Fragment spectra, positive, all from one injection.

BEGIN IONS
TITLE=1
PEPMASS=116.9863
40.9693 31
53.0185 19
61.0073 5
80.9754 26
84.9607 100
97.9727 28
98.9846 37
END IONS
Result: Likely inorganic or metal-containing ion. Confidence 0.80. Eluted at 1.5 min.

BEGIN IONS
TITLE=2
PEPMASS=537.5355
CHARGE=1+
71.0832 2
281.2964 54 C18H37N2+
281.3262 3
282.2081 2
282.2790 100 C18H36NO+
282.7424 3
283.2833 5
299.3047 71 C18H39N2O+
300.3086 3
519.5322 2
537.5336 18 precursor
END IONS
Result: [M+H]+ of C34H68N2O2; a weak lead is N-[2-(hexadecanoylamino)ethyl]hexadecanamide, CCCCCCCCCCCCCCCC(=O)NCCNC(=O)CCCCCCCCCCCCCCC or something close to it. Likely class: Fatty Acyls. Confidence 0.67. Eluted at 2.7 min.
Ranked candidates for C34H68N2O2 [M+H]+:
  0.67 N-[2-(hexadecanoylamino)ethyl]hexadecanamide, CCCCCCCCCCCCCCCC(=O)NCCNC(=O)CCCCCCCCCCCCCCC
  0.33 something else

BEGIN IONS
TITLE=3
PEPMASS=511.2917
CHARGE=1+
72.0807 100 C4H10N+
109.1029 3
120.0810 80 C8H10N+
121.0829 4
151.0764 3
166.0863 8 C9H12NO2+
171.1499 14 C9H19N2O+
199.1433 23 C10H19N2O2+
219.1506 93 C13H19N2O+
220.1553 8
247.1443 95 C14H19N2O2+
265.1544 40 C14H21N2O3+
266.1568 3
267.1504 8 C17H19N2O+
281.0426 2
321.0309 3
340.3176 6
346.2101 16 C19H28N3O3+
351.0504 4
359.0587 3
365.0370 4
366.0680 4
374.2135 3
379.0699 3
385.0912 5
386.0599 2
387.1880 3
389.1355 3
405.0584 3
428.1519 6
429.0553 4
433.1592 4
447.1463 5
465.1570 8
493.1467 8
511.2937 16 precursor
END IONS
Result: [M+H]+ of C28H38N4O5; probably Bilaid A, CC(C)C(NC(=O)C(N)Cc1ccccc1)C(=O)NC(C(=O)NC(Cc1ccccc1)C(=O)O)C(C)C or a near isomer. Confidence 0.71. Eluted at 2.6 min.
Ranked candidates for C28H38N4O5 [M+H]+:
  0.71 Bilaid A, CC(C)C(NC(=O)C(N)Cc1ccccc1)C(=O)NC(C(=O)NC(Cc1ccccc1)C(=O)O)C(C)C
  0.29 something else

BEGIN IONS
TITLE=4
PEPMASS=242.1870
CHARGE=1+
41.0386 29 C3H5+
44.0124 10 CH2NO+
44.0491 29 C2H6N+
56.0503 10 C3H6N+
56.9648 16
60.0444 5 C2H6NO+
67.0542 39 C5H7+
69.0554 11
69.0726 5
72.0806 7 C4H10N+
73.0403 4
74.0602 8 C3H8NO+
82.0423 4
84.0494 4
84.0805 100 C5H10N+
85.0405 67 C3H5N2O+
85.0751 3
86.0960 93 C5H12N+
94.0712 5
95.0492 7 C6H7O+
96.9387 7
97.0647 5 C6H9O+
98.0479 4
100.0821 3
108.0837 8
110.0726 22
113.0368 16 C9H5+
113.1103 15
114.0939 13
124.0792 12
127.0847 26 C6H11N2O+
129.1071 2
152.0879 8
166.0928 8
END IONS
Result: Ion C12H24N3O2+, likely [M+H]+ of C12H23N3O2; structure open. A better scan would help confirm this. Confidence 0.79. Eluted at 0.5 min.

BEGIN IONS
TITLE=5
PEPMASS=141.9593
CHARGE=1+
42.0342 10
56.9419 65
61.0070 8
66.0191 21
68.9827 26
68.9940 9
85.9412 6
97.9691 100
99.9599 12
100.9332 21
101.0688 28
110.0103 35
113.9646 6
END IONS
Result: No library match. No formula scored well. Losses from the precursor: CO2 to 97.9691. Eluted at 3.2 min.

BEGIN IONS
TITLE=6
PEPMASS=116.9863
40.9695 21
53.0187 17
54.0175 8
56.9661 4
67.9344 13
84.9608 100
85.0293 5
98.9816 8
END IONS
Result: Likely inorganic or metal-containing ion. Confidence 0.80. Eluted at 0.0 min.

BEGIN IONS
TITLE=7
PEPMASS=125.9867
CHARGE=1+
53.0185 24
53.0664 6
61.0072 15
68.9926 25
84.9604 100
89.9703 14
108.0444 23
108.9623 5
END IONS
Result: Likely inorganic or metal-containing ion. A better scan would help confirm this. Confidence 0.78. Eluted at 0.2 min.

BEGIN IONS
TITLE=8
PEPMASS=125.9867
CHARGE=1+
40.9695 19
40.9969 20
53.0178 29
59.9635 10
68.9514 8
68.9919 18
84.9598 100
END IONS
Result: Likely inorganic or metal-containing ion. Confidence 0.80. Eluted at 1.5 min.

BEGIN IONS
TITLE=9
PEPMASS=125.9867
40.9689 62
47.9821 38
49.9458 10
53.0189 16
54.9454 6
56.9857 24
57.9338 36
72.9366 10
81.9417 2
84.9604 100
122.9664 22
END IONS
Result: Likely inorganic or metal-containing ion. A better scan would help confirm this. Confidence 0.61. Eluted at 3.2 min.

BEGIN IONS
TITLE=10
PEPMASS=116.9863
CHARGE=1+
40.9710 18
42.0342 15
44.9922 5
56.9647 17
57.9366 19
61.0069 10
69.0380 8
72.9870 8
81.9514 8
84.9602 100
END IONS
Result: Likely inorganic or metal-containing ion. Confidence 0.80. Eluted at 3.2 min.

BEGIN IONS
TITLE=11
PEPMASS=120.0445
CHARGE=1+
55.9340 7
63.0045 3
65.0398 53 C5H5+ (C2HNO lost)
92.0503 100 C6H6N+ (CO lost)
93.0682 5
120.0442 53 precursor
END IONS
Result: [M+H-H2O]+ of C7H7NO2, probably 2-Aminobenzoic acid, Nc1ccccc1C(=O)O. Confidence 0.77. Eluted at 1.2 min.
Ranked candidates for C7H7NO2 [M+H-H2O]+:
  0.77 2-Aminobenzoic acid, Nc1ccccc1C(=O)O
  0.23 something else

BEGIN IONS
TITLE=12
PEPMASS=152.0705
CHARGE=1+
40.0300 12
41.0394 28 C3H5+
51.0239 46 C4H3+
52.0313 100
53.0258 11
53.0384 32 C4H5+ (C4H5NO2 lost)
56.9647 23
58.0655 17
64.0321 15
65.0370 4
78.0350 25 C5H4N+ (C3H6O2 lost)
79.0182 14 C5H3O+ (C3H7NO lost)
79.0427 20
80.0507 19 C5H6N+ (C3H4O2 lost)
81.0340 16 C5H5O+ (C3H5NO lost)
81.0589 15
82.0390 5
83.9312 13
85.0300 8 C4H5O2+ (C4H5N lost)
92.0263 13
92.0505 11 C6H6N+ (C2H4O2 lost)
95.0686 14
108.0441 18 C6H6NO+ (C2H4O lost)
132.0496 10
END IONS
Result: Ion C8H10NO2+, likely [M+H]+ of C8H9NO2; structure open. Confidence 0.79. Eluted at 1.1 min.
Ranked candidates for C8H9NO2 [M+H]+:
  0.06 N-(4-methoxyphenyl)formamide, COc1ccc(NC=O)cc1
  0.04 N-methyl-1,3-benzodioxol-5-amine, CNc1ccc2c(c1)OCO2
  0.90 something else

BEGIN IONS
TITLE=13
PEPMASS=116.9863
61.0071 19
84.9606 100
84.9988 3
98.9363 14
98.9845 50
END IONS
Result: Likely inorganic or metal-containing ion. A better scan would help confirm this. Confidence 0.72. Eluted at 2.1 min.

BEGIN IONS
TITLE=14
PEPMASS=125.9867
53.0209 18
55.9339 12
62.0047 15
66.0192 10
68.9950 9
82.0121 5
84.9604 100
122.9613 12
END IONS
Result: Likely inorganic or metal-containing ion. A better scan would help confirm this. Confidence 0.70. Eluted at 2.1 min.

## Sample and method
Species: Penicillium phoeniceum
Acquired on: 6545 Q-TOF LC/MS
This injection: genotype: wild type; extract: diluted in acetonitrile; medium: CY30; strain: DTO 259-B9; time: 11 days
Study: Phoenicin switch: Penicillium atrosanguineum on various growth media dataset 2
